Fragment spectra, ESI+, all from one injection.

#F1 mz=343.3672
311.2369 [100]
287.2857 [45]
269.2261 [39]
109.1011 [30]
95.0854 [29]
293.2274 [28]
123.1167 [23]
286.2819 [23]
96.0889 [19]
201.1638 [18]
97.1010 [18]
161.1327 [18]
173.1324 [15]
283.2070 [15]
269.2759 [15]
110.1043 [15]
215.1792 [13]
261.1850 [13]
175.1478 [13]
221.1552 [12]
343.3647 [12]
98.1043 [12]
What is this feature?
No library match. No confident formula. Small ions: 123.1167 C9H15+, 109.1011 C8H13+, 97.1010 C7H13+, 95.0854 C7H11+. RT 30.3 min.

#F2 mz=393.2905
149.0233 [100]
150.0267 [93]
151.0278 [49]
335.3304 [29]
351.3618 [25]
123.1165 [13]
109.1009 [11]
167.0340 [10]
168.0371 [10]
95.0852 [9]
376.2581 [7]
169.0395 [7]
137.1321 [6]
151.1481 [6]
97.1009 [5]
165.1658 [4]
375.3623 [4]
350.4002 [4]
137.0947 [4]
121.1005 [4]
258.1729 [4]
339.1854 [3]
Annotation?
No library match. No confident formula. Small ions: 151.1481 C11H19+, 137.1321 C10H17+, 123.1165 C9H15+, 109.1009 C8H13+, 97.1009 C7H13+, 95.0852 C7H11+. RT 31.8 min.

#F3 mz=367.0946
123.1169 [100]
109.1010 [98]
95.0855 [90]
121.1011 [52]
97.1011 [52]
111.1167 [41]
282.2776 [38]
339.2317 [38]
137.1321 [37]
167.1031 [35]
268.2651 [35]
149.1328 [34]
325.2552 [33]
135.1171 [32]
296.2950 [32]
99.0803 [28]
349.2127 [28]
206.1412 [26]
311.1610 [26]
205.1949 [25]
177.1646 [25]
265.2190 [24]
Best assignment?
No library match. No confident formula. Small ions: 149.1328 C11H17+, 137.1321 C10H17+, 135.1171 C10H15+, 123.1169 C9H15+, 121.1011 C9H13+, 111.1167 C8H15+, 109.1010 C8H13+, 99.0803 C6H11O+, 97.1011 C7H13+, 95.0855 C7H11+. RT 32.2 min.

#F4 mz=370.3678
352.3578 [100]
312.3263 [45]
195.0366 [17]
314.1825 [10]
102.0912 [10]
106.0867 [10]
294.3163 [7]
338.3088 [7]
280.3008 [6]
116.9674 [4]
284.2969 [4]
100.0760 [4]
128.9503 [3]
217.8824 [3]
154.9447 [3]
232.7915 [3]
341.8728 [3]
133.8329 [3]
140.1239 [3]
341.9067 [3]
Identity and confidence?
Likely formula C23H47NO2 ([M+H]+, ion C23H48NO2+). RT 30.2 min.
Peaks: 352.3578: C23H46NO+ loss of H2O; 312.3263: C20H42NO+ loss of C3H6O; 294.3163: C20H40N+ loss of C3H8O2; 280.3008: C19H38N+ loss of C4H10O2; 106.0867: C4H12NO2+; 102.0912: C5H12NO+

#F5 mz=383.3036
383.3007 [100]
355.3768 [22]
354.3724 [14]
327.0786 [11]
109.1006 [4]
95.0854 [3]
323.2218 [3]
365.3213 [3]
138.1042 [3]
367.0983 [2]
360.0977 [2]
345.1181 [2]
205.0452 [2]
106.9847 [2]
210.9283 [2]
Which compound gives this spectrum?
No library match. No confident formula. Small ions: 109.1006 C8H13+, 95.0854 C7H11+. RT 30.6 min.

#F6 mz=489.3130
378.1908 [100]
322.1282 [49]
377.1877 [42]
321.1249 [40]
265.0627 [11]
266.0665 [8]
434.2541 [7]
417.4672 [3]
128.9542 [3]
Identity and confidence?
Ion formula C29H46O4P+; adduct and structure open. A better scan would help confirm this. Some main peaks are unassigned, so the spectrum may be mixed. RT 30.9 min.

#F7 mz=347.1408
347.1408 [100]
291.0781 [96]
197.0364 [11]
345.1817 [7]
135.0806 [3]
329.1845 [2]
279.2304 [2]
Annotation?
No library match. Formula candidates: C19H24O4P+ (score 0.67, explains 61%); C20H24ClO3+ (score 0.08, explains 58%). Top candidate: [M+H]+ of C19H23O4P. If C19H24O4P+: assigned ions: 291.0781 C15H16O4P+, 197.0364 C9H10O3P+. Losses from the precursor: C4H8 to 291.0781. RT 31.5 min.

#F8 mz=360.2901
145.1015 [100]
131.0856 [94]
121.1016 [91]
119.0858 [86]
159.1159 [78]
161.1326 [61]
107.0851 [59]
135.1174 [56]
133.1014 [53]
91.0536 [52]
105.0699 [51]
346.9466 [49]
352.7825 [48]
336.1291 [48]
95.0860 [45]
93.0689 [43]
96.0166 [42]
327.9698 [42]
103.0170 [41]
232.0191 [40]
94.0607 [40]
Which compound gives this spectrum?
Ion formula probably C23H38NO2+. RT 30.4 min.
Peaks: 161.1326: C12H17+; 159.1159: C12H15+; 145.1015: C11H13+; 135.1174: C10H15+; 133.1014: C10H13+; 131.0856: C10H11+; 121.1016: C9H13+; 119.0858: C9H11+; 107.0851: C8H11+; 105.0699: C8H9+; 95.0860: C7H11+; 93.0689: C7H9+; 91.0536: C7H7+

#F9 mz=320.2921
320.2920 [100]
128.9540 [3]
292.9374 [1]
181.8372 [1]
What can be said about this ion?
Ion formula probably C19H39NNaO+. Another ion of the same compound would help confirm this. RT 30.3 min.

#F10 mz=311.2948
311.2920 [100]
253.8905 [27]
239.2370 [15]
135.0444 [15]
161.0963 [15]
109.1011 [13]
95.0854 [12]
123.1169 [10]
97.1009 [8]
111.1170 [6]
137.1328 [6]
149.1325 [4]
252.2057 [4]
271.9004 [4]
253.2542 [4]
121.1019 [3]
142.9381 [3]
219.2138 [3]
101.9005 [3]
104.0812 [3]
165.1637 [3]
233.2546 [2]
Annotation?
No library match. No confident formula. Small ions: 165.1637 C12H21+, 137.1328 C10H17+, 123.1169 C9H15+, 111.1170 C8H15+, 109.1011 C8H13+, 104.0812 C3H10N3O+, 97.1009 C7H13+, 95.0854 C7H11+. RT 32.1 min.

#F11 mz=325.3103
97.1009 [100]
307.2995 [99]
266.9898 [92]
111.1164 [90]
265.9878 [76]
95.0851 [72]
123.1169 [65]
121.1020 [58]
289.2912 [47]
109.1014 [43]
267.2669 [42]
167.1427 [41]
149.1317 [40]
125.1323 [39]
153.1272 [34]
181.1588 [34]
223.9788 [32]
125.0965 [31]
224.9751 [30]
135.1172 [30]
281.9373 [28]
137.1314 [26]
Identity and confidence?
Likely formula C21H40O2 ([M+H]+, ion C21H41O2+). RT 30.5 min.
Peaks: 307.2995: C21H39O+ loss of H2O; 181.1588: C12H21O+; 167.1427: C11H19O+; 153.1272: C10H17O+; 149.1317: C11H17+; 135.1172: C10H15+; 125.1323: C9H17+; 125.0965: C8H13O+; 123.1169: C9H15+; 121.1020: C9H13+; 111.1164: C8H15+; 109.1014: C8H13+; 97.1009: C7H13+; 95.0851: C7H11+

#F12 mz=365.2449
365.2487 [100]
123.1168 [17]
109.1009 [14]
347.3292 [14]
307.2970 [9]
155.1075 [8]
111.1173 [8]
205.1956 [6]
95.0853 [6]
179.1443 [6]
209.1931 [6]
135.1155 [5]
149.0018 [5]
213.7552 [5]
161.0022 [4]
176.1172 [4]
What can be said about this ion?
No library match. No confident formula. Small ions: 123.1168 C9H15+, 111.1173 C8H15+, 109.1009 C8H13+, 95.0853 C7H11+. RT 30.7 min.

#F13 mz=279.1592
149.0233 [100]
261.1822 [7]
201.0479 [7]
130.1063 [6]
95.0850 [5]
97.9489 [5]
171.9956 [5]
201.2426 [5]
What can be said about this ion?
Likely formula C16H22O4 ([M+H]+, ion C16H23O4+). Likely class: Benzene and substituted derivatives. A better scan would help confirm this. RT 32.3 min.
Peaks: 149.0233: C8H5O3+; 95.0850: C7H11+
Ranked candidates for C16H22O4 [M+H]+: Dibutyl phthalate, CCCCOC(=O)c1ccccc1C(=O)OCCCC (0.30); Diisobutyl phthalate, CC(C)COC(=O)c1ccccc1C(=O)OCC(C)C (0.07); MEHP, CCCCC(CC)COC(=O)c1ccccc1C(=O)O (0.04); Octyl hydrogen phthalate, CCCCCCCCOC(=O)c1ccccc1C(=O)O (0.04); not listed (0.55)

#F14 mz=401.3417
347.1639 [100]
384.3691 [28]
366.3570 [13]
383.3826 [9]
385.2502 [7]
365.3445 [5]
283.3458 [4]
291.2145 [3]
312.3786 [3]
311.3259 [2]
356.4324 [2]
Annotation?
Ion formula probably C27H45O2+. A better scan would help confirm this. Some main peaks are unassigned, so the spectrum may be mixed. RT 31.2 min.

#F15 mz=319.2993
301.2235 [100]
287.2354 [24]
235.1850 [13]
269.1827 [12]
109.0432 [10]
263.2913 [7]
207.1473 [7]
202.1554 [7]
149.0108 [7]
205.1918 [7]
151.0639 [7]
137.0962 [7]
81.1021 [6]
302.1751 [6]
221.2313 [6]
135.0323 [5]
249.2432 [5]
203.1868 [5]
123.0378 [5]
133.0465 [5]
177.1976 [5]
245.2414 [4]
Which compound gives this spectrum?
Ion formula C22H39O+; adduct and structure open. A better scan would help confirm this. Some main peaks are unassigned, so the spectrum may be mixed. RT 31.6 min.

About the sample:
Organism or sample type: Homo sapiens
Mass spectrometer: LTQ Orbitrap Velos
Material: primary lung fibroblasts
Time: 36 h
Method: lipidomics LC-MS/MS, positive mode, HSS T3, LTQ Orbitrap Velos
Treatment: icMERS-CoV infection
Study: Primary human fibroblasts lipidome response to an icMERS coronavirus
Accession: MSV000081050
